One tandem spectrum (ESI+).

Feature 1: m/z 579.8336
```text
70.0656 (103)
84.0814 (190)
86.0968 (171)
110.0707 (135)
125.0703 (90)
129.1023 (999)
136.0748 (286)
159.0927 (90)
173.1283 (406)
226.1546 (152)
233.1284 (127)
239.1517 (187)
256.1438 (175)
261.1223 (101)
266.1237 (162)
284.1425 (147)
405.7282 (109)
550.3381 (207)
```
No confident formula. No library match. tR 221 s.

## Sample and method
Acquired on: impact
Sample metadata: method: C18 RP-UHPLC, Bruker Maxis Impact, positive mode LC-MS/MS; run type: blank
